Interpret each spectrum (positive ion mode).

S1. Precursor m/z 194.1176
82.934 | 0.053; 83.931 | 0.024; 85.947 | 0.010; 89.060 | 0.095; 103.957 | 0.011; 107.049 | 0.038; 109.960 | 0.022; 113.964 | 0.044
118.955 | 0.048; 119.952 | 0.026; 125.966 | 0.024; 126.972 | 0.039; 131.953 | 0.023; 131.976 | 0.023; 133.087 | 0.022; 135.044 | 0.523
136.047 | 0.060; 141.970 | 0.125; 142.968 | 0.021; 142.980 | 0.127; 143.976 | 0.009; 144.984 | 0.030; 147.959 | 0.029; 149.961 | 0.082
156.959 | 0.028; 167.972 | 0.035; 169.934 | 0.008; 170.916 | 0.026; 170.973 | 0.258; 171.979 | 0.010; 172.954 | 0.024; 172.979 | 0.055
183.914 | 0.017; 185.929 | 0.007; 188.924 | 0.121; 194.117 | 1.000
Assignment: Mass differences fit C3H9N to 135.044. Composition C11H16NO2+; not identified further. Observed at 699 s.

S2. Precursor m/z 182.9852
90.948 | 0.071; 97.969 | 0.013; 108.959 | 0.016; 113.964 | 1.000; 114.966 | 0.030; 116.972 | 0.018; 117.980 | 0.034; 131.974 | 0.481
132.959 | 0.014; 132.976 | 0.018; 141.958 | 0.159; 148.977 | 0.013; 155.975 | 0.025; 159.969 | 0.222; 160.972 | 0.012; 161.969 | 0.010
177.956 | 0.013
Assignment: Reads as inorganic or metal-containing ion. Confidence 0.80. Observed at 698 s.

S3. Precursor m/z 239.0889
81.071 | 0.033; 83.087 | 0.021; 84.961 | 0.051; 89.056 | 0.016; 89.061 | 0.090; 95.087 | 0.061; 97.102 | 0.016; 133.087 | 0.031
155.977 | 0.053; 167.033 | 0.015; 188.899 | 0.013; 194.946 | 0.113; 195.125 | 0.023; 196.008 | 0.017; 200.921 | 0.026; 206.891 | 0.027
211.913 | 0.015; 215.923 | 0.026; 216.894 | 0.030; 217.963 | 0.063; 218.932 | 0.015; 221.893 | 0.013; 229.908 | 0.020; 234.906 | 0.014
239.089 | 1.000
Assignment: Reads as inorganic or metal-containing ion. This scan alone may not settle the call. Confidence 0.78. Observed at 700 s.

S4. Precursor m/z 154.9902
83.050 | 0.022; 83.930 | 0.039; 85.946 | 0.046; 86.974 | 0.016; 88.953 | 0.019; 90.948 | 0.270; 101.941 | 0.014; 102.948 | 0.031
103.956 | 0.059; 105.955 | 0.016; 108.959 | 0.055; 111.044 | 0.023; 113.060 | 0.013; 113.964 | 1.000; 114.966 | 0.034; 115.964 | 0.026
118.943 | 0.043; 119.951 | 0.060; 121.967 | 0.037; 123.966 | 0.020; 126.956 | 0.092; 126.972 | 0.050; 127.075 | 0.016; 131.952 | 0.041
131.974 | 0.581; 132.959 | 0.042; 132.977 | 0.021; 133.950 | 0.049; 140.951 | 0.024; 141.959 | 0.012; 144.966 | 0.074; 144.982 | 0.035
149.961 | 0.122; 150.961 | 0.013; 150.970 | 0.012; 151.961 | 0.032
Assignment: Reads as inorganic or metal-containing ion. Confidence 0.80. Observed at 699 s.

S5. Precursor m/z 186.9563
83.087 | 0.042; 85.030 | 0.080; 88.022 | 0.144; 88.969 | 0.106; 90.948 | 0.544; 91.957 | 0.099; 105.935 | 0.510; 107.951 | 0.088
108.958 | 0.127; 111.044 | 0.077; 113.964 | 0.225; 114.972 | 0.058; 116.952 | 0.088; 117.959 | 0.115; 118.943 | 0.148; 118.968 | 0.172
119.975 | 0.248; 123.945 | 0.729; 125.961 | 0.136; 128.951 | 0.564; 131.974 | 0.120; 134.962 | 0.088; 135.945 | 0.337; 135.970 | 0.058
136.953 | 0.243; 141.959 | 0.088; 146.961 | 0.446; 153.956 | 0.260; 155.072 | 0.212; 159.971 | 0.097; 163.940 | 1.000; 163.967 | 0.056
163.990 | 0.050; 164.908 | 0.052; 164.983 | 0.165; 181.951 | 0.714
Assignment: Reads as inorganic or metal-containing ion. Confidence 0.80. Observed at 698 s.

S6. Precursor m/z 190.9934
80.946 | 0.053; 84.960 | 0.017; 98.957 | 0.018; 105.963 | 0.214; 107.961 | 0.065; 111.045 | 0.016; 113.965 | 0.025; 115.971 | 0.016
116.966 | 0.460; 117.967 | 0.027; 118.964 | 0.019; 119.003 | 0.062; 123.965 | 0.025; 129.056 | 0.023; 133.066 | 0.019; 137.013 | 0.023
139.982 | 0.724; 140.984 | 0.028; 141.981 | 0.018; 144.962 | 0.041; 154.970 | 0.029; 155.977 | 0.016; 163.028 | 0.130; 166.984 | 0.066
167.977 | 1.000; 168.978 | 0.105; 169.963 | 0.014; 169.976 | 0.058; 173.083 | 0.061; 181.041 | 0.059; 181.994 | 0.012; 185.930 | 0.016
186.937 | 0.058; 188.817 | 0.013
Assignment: Reads as inorganic or metal-containing ion. Confidence 0.80. Observed at 698 s.

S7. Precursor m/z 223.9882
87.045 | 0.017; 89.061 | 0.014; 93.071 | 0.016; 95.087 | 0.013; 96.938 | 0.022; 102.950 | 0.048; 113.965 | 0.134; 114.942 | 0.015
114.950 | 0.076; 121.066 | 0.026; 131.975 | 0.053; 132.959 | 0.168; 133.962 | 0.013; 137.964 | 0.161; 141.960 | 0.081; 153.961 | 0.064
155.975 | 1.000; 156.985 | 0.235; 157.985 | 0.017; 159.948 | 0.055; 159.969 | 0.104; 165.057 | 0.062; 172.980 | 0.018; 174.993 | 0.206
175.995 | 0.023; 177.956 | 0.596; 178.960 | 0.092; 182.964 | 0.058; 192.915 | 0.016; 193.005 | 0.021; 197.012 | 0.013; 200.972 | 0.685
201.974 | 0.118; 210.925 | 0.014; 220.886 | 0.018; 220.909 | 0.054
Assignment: Reads as inorganic or metal-containing ion. Confidence 0.80. Observed at 698 s.

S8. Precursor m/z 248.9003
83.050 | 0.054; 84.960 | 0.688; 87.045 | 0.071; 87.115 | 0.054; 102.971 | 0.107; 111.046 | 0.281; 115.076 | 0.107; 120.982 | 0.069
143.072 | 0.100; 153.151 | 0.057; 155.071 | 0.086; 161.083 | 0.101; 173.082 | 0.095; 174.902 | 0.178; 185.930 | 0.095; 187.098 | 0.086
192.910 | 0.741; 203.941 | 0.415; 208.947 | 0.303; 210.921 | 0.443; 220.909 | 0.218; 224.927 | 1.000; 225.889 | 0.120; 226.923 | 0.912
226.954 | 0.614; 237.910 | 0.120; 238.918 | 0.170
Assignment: Reads as inorganic or metal-containing ion. Confidence 0.80. Observed at 698 s.

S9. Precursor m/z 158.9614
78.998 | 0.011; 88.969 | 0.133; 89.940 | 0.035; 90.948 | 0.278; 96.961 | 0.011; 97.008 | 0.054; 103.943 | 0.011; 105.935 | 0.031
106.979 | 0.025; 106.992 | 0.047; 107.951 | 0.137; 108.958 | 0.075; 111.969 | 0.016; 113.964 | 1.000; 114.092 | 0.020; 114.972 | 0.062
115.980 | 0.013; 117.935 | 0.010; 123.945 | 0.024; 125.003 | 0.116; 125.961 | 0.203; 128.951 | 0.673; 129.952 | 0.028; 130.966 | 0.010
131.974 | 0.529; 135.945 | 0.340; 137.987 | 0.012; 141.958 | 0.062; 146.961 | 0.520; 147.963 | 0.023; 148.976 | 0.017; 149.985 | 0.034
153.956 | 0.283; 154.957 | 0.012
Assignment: Reads as inorganic or metal-containing ion. Confidence 0.80. Observed at 699 s.

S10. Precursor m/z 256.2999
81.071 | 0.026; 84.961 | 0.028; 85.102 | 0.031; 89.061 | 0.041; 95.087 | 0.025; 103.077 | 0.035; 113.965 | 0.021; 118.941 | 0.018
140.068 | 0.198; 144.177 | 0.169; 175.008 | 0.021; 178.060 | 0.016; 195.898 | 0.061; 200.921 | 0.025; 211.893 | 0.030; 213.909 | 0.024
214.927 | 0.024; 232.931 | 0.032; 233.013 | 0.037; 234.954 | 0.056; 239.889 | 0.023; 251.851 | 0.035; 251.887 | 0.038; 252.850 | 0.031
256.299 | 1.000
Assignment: Best ion formula, uncertain: C17H38N+. Observed at 701 s.

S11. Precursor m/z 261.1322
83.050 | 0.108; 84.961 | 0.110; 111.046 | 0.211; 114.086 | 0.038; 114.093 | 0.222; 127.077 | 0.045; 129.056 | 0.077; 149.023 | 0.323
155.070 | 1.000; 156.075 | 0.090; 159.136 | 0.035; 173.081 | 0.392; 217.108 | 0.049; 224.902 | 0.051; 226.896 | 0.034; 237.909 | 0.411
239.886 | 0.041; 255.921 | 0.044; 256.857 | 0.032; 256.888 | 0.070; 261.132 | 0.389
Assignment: Likely magnesium adduct ion: MgC12H19N3O2+. Confidence 0.65. Observed at 701 s.

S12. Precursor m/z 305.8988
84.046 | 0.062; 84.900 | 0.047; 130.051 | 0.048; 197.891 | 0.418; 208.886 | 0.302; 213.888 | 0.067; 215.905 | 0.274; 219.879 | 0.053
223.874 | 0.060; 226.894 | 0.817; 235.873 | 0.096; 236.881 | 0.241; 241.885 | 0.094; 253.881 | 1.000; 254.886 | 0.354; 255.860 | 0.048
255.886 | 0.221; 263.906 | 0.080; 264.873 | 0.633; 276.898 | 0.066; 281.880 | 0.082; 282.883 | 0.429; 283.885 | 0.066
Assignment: Reads as inorganic or metal-containing ion. Confidence 0.80. Observed at 700 s.

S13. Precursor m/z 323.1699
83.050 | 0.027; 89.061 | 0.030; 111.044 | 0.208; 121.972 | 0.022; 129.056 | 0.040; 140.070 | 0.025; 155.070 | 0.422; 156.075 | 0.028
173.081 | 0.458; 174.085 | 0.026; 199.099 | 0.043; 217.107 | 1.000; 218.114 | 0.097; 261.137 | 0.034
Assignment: Likely bis[2-(2-hydroxyethoxy)ethyl] hexanedioate, O=C(CCCCC(=O)OCCOCCO)OCCOCCO (C14H26O8, [M+H]+). Likely class: Fatty Acyls. Confidence 0.74. Observed at 700 s.
Structure candidates for C14H26O8 [M+H]+, most likely first: bis[2-(2-hydroxyethoxy)ethyl] hexanedioate, O=C(CCCCC(=O)OCCOCCO)OCCOCCO 0.74; other 0.26

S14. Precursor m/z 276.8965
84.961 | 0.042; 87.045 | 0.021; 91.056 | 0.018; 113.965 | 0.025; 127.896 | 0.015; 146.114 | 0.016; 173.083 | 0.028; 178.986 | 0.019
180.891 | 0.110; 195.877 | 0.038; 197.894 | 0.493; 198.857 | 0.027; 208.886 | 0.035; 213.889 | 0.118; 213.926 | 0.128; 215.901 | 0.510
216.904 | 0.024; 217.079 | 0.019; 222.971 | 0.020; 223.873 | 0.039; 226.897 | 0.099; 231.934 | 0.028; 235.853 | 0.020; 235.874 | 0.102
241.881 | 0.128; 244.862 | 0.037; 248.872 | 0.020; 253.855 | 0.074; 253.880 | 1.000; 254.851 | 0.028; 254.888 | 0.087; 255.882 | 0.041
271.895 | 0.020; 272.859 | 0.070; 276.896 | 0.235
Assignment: Reads as inorganic or metal-containing ion. Confidence 0.80. Observed at 699 s.

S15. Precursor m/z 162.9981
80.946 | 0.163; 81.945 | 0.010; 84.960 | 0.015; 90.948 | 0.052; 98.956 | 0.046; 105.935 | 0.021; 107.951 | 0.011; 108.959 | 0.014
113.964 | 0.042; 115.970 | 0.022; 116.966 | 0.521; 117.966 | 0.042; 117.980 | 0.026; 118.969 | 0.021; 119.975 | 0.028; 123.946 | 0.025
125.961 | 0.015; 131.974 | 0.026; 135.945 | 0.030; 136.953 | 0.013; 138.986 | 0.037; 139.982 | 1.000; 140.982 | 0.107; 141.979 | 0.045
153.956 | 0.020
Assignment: Reads as inorganic or metal-containing ion. Confidence 0.80. Observed at 700 s.

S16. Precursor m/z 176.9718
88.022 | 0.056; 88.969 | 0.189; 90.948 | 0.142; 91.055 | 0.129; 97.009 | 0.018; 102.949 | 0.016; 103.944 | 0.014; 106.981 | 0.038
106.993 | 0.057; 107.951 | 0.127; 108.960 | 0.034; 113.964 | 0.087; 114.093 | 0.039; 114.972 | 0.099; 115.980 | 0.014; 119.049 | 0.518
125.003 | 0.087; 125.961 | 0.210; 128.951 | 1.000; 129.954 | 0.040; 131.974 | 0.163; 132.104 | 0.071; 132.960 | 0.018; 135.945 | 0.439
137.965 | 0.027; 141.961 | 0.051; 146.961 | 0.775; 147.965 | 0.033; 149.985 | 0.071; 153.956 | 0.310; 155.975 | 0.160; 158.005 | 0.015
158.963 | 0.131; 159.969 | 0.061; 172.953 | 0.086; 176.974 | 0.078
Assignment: Reads as inorganic or metal-containing ion. Confidence 0.80. Observed at 697 s.

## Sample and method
Organism or sample type: Homo sapiens
Mass spectrometer: Q Exactive
Study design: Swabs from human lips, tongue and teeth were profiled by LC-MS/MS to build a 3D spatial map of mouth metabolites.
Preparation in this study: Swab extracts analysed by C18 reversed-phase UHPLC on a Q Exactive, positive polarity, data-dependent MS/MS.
Material: mouth swab
Method: C18 RP-UHPLC, Q Exactive, positive mode
Data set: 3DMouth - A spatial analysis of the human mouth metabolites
Tags: Human, Swab, Mouth, Teeth
